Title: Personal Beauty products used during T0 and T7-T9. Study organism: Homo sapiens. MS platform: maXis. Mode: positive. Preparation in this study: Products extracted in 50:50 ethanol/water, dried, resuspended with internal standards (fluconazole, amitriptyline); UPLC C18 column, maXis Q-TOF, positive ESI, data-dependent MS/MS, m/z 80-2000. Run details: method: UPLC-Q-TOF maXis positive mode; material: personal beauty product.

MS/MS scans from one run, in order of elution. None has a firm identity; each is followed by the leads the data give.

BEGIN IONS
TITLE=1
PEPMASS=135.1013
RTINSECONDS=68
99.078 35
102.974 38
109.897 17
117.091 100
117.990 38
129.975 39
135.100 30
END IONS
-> C6H15O3+; most likely C6H14O3 as [M+H]+. No structure assigned.

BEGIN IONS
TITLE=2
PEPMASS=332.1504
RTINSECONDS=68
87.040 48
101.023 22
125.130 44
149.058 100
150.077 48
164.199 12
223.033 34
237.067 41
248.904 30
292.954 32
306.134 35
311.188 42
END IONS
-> Composition C18H22NO5+; not identified further. This scan alone may not settle the call. Some main peaks are unassigned, so the spectrum may be mixed.

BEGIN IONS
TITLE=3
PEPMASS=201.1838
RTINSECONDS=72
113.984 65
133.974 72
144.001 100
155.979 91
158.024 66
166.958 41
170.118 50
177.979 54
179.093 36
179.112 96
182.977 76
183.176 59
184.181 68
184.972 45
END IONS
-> Best ion formula, uncertain: C12H25O2+. This scan alone may not settle the call. Some main peaks are unassigned, so the spectrum may be mixed.

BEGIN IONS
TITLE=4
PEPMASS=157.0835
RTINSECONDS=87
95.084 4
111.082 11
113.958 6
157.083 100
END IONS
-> Best ion formula, uncertain: C6H14NaO3+. This ion alone may not settle the call.

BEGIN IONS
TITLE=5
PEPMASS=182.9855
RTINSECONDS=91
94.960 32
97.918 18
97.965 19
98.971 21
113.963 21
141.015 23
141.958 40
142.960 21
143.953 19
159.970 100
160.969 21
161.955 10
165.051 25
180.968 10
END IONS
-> Likely inorganic or metal-containing ion. This scan alone may not settle the call. Estimated probability 0.78.

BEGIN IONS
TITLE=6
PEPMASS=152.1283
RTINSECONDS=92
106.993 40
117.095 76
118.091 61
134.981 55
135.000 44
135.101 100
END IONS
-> Best ion formula, uncertain: C6H18NO3+. This scan alone may not settle the call.

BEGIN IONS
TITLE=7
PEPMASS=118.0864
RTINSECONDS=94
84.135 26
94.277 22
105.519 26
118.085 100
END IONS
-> Best ion formula, uncertain: C5H12NO2+. This scan alone may not settle the call.

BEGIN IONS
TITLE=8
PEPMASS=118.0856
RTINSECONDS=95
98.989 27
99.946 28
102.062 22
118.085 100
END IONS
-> Best ion formula, uncertain: C5H12NO2+. This scan alone may not settle the call.

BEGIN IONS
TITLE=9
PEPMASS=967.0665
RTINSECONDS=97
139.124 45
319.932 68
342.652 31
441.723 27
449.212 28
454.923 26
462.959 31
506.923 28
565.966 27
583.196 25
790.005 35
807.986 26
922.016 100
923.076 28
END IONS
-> Neutral losses: CO2 to 923.076.

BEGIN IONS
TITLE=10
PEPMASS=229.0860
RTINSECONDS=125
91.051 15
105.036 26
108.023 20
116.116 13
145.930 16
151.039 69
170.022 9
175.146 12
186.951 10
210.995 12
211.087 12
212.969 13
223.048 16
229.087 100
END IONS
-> [M+H]+ of C14H12O3; a weak lead is oxybenzone, COc1ccc(C(=O)c2ccccc2)c(O)c1 or something close to it.

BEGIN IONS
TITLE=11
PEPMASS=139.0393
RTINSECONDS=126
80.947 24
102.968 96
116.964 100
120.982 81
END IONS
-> Best ion formula, uncertain: C7H7O3+. This scan alone may not settle the call. Some main peaks are unassigned, so the spectrum may be mixed.

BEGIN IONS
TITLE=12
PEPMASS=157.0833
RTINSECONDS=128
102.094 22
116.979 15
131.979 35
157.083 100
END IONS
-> Best ion formula, uncertain: C6H14NaO3+. This ion alone may not settle the call.

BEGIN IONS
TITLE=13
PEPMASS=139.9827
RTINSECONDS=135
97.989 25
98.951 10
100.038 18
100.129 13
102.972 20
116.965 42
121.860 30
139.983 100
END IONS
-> Likely inorganic or metal-containing ion. This scan alone may not settle the call. Estimated probability 0.57.

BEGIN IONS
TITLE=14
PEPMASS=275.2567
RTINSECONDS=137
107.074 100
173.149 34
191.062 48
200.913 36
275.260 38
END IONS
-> Best ion formula, uncertain: C16H35O3+. This scan alone may not settle the call. Some main peaks are unassigned, so the spectrum may be mixed.

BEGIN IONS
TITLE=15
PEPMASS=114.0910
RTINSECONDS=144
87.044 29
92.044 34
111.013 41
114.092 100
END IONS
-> Best ion formula, uncertain: C6H12NO+.

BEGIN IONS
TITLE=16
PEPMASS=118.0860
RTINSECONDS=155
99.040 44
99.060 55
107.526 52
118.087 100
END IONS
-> Best ion formula, uncertain: C5H12NO2+. This scan alone may not settle the call. Some main peaks are unassigned, so the spectrum may be mixed.

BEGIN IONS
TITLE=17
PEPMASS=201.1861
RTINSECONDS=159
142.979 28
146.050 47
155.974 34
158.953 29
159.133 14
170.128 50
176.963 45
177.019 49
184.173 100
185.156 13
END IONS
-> Best ion formula, uncertain: C12H25O2+. This scan alone may not settle the call. Some main peaks are unassigned, so the spectrum may be mixed.

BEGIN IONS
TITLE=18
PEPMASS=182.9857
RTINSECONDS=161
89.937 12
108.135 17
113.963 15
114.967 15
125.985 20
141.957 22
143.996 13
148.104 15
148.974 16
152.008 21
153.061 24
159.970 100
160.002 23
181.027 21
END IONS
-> Likely inorganic or metal-containing ion. This scan alone may not settle the call. Estimated probability 0.74.

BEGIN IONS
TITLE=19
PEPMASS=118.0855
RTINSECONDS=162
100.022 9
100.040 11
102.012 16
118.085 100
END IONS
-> Best ion formula, uncertain: C5H12NO2+. This scan alone may not settle the call.

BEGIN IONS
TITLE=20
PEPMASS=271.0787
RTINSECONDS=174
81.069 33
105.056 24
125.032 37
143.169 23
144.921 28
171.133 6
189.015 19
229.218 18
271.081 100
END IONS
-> Composition C10H16NaO7+; not identified further. This ion alone may not settle the call.

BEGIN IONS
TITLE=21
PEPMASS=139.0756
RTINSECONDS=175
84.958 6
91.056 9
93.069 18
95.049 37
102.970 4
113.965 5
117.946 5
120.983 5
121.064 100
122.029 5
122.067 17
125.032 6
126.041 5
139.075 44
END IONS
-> C8H11O2+; most likely C8H10O2 as [M+H]+. No structure assigned. This scan alone may not settle the call. Estimated probability 0.80.
Chance of each structure for C8H10O2 [M+H]+: Anisyl alcohol, COc1ccc(CO)cc1 10%; none of these 90%
Peak assignments: m/z 139.075 C8H11O2+ precursor; m/z 121.064 C8H9O+ (loss of H2O); m/z 95.049 C6H7O+ (loss of C2H4O); m/z 93.069 C7H9+ (loss of CH2O2); m/z 91.056 C7H7+ (loss of CH4O2)

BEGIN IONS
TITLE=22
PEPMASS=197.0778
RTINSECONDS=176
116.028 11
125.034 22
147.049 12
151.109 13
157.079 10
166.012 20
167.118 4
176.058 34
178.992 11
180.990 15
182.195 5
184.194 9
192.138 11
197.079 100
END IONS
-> Best ion formula, uncertain: C8H14NaO4+. This ion alone may not settle the call.

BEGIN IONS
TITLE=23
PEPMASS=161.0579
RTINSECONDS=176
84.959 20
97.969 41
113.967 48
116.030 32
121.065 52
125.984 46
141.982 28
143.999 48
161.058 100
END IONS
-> Composition C8H10NaO2+; not identified further. This ion alone may not settle the call. Some main peaks are unassigned, so the spectrum may be mixed.

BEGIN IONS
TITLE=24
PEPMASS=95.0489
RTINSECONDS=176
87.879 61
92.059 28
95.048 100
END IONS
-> Best ion formula, uncertain: C6H7O+. May be an in-source fragment.

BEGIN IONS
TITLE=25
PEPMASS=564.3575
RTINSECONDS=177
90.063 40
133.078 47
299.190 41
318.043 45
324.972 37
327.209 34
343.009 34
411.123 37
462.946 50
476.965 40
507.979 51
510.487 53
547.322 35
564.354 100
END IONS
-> Best ion formula, uncertain: C24H54NO13+. This scan alone may not settle the call. Some main peaks are unassigned, so the spectrum may be mixed.

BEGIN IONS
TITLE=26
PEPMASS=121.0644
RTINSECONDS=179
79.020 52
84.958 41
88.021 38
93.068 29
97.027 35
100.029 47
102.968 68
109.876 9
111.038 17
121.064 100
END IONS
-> Composition C8H9O+; not identified further. This scan alone may not settle the call.

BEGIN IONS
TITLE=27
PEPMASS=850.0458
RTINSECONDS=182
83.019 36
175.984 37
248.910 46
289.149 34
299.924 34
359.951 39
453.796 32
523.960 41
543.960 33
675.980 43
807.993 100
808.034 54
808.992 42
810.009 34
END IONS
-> Neutral losses: C2H2O to 808.034, C3H6 to 807.993.

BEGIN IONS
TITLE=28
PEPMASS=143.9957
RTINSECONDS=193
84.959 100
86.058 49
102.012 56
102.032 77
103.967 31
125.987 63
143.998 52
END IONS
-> Likely inorganic or metal-containing ion. This scan alone may not settle the call. Estimated probability 0.60.

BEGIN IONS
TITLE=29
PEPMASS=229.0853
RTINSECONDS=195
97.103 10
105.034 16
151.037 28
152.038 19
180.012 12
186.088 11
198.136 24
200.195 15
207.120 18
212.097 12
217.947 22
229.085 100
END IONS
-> Best ion formula, uncertain: C14H13O3+. Some main peaks are unassigned, so the spectrum may be mixed.
